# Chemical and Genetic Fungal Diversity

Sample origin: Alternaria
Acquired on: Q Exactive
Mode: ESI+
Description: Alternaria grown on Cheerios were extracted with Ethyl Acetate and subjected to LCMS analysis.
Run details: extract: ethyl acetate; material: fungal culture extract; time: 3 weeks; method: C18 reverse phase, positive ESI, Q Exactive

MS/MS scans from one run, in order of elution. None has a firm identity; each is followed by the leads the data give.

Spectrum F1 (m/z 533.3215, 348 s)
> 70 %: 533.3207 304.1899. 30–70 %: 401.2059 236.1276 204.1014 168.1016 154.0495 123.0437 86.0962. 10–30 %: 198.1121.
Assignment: Ion formula probably C29H45N2O7+. Another ion of the same compound would help confirm this. Estimated probability 0.73.
Fragment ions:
86.0962 C5H12N+
123.0437 C7H7O2+
154.0495 C7H8NO3+
168.1016 C9H14NO2+
198.1121 C10H16NO3+
204.1014 C12H14NO2+
236.1276 C13H18NO3+
304.1899 C18H26NO3+
401.2059 C22H29N2O5+
533.3207 precursor

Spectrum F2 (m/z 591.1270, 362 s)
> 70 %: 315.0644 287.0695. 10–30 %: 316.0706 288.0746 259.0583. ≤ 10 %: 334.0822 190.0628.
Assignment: Ion C34H23O10+, likely [M+H]+ of C34H22O10; structure open. Estimated probability 0.73.
Fragment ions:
287.0695 C19H11O3+
315.0644 C20H11O4+

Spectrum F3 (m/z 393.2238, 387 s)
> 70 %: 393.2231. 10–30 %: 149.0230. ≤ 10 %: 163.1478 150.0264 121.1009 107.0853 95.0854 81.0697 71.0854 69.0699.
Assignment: Ion formula probably C20H34NaO6+. Estimated probability 0.67.
Fragment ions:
69.0699 C5H9+
71.0854 C5H11+
81.0697 C6H9+
95.0854 C7H11+
107.0853 C8H11+
121.1009 C9H13+
149.0230 C8H5O3+
163.1478 C12H19+
393.2231 precursor

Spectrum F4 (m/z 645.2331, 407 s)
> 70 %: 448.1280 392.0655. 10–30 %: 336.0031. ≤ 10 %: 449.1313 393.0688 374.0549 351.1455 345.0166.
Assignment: Tentative formulas, best first: C27H42N4O10PS+ 0.10. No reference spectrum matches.

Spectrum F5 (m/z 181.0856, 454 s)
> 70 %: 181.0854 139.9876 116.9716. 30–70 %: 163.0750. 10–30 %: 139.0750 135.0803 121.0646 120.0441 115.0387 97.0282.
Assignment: Ion formula C10H13O3+; adduct and structure open.

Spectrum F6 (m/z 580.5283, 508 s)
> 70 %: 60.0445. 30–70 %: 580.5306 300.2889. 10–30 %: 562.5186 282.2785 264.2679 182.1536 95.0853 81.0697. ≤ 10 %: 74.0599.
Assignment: A weak lead: Cer 36:2;O3, C36H69NO4, [M+H]+. Estimated probability 0.50.
Fragment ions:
60.0445 C2H6NO+
74.0599 C3H8NO+
81.0697 C6H9+
95.0853 C7H11+
182.1536 C11H20NO+
264.2679 C18H34N+
282.2785 C18H36NO+
300.2889 C18H38NO2+
562.5186 C36H68NO3+
580.5306 precursor

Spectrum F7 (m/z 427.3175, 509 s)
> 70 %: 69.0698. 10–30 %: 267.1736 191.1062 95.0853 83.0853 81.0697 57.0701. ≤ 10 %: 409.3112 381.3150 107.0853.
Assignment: Ion C28H43O3+, likely [M+H]+ of C28H42O3; structure open. Estimated probability 0.81.
Possible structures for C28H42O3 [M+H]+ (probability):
5,8-Epidioxyergosta-6,9(11),22-trien-3-ol, CC(C)C(C)C=CC(C)C1CCC2C34C=CC5(CC(O)CCC5(C)C3=CCC12C)OO4: 0.07
CC(C)C(C)C=CC(C)C1CCC2C3C(=O)C4OC45CC(O)CCC5(C)C3=CCC12C: 0.06
other: 0.87
Fragment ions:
57.0701 C4H9+
69.0698 C5H9+
81.0697 C6H9+
83.0853 C6H11+
95.0853 C7H11+
107.0853 C8H11+
191.1062 C12H15O2+
267.1736 C19H23O+
381.3150 C27H41O+

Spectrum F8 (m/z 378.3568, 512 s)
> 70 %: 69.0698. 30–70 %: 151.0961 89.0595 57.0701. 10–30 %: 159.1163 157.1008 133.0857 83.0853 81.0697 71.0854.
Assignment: Ion C21H48NO4+, likely [M+NH4]+ of C21H44O4; structure open. Class: Organooxygen compounds. This scan alone may not settle the call. Estimated probability 0.92.
Possible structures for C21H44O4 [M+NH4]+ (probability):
2-[2-(2-pentadecoxyethoxy)ethoxy]ethanol, CCCCCCCCCCCCCCCOCCOCCOCCO: 0.30
other: 0.70
Fragment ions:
57.0701 C4H9+
69.0698 C5H9+
71.0854 C5H11+
81.0697 C6H9+
83.0853 C6H11+
151.0961 C6H15O4+

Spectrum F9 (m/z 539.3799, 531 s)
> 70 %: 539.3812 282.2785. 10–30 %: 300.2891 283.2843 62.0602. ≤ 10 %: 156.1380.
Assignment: By mass alone: 156.1380 C9H18NO+, 62.0602 C2H8NO+. No confident formula. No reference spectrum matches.

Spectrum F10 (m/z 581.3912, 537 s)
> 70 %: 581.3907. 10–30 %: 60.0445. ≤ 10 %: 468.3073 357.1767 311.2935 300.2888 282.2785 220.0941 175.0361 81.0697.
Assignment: By mass alone: 81.0697 C6H9+, 60.0445 C2H6NO+. No confident formula. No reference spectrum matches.

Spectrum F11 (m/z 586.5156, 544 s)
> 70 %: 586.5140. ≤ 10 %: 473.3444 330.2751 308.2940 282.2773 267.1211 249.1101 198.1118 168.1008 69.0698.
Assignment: By mass alone: 69.0698 C5H9+. No confident formula. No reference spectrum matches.

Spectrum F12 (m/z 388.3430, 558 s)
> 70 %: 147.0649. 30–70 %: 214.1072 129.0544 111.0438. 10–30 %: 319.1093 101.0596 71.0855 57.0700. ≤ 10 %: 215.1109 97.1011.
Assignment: Likely Di(2-ethylhexyl) adipate, CCCCC(CC)COC(=O)CCCCC(=O)OCC(CC)CCCC (C22H42O4, [M+NH4]+). Class: Fatty Acyls. Estimated probability 0.88.
Possible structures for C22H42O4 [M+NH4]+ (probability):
Di(2-ethylhexyl) adipate, CCCCC(CC)COC(=O)CCCCC(=O)OCC(CC)CCCC: 0.88
other: 0.12
Fragment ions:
57.0700 C4H9+ from *CCCC
71.0855 C5H11+
97.1011 C7H13+
101.0596 C5H9O2+
111.0438 C6H7O2+
129.0544 C6H9O3+
147.0649 C6H11O4+

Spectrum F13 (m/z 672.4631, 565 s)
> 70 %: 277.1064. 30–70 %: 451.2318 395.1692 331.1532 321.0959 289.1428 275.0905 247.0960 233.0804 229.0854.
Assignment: No confident formula. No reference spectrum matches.

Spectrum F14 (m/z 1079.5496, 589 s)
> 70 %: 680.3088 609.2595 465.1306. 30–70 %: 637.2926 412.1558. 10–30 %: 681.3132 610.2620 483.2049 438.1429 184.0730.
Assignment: No confident formula. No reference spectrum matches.

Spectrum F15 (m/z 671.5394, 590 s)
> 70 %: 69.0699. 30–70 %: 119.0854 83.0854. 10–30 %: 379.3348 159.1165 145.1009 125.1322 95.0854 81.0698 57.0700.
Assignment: By mass alone: 159.1165 C12H15+, 145.1009 C11H13+, 125.1322 C9H17+, 119.0854 C9H11+, 95.0854 C7H11+, 83.0854 C6H11+, 81.0698 C6H9+, 69.0699 C5H9+, 57.0700 C4H9+. Tentative formulas, best first: C46H71O3+ 0.30. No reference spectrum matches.

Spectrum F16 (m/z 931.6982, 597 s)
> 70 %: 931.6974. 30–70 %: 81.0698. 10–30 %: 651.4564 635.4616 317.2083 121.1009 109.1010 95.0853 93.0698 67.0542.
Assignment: Ion formula probably C57H96NaO8+. Estimated probability 0.78.
Fragment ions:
67.0542 C5H7+
81.0698 C6H9+
93.0698 C7H9+
95.0853 C7H11+
109.1010 C8H13+
121.1009 C9H13+
317.2083 C18H30NaO3+
635.4616 C39H64NaO5+
651.4564 C39H64NaO6+
931.6974 precursor

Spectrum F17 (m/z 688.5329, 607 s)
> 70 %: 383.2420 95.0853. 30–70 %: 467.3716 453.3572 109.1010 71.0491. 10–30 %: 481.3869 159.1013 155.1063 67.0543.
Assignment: By mass alone: 159.1013 C8H15O3+, 155.1063 C9H15O2+, 109.1010 C8H13+, 95.0853 C7H11+, 71.0491 C4H7O+, 67.0543 C5H7+. No confident formula. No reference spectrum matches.

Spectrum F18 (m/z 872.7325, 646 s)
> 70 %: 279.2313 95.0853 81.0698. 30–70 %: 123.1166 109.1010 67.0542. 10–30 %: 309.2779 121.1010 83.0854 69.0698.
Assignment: Ion formula probably C54H98NO7+. Another ion of the same compound would help confirm this. Estimated probability 0.74.
Fragment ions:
67.0542 C5H7+
69.0698 C5H9+
81.0698 C6H9+
83.0854 C6H11+
95.0853 C7H11+
109.1010 C8H13+
121.1010 C9H13+
123.1166 C9H15+
279.2313 C18H31O2+
309.2779 C20H37O2+

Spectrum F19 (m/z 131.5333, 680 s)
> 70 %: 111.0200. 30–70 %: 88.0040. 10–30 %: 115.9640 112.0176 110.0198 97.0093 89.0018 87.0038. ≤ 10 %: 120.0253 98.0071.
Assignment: No confident formula. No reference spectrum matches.

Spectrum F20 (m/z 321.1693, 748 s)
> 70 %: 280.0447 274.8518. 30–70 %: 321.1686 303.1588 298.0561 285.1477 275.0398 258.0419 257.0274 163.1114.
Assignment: Ion formula probably C18H25O5+. This scan alone may not settle the call. Some main peaks are unassigned, so the spectrum may be mixed.
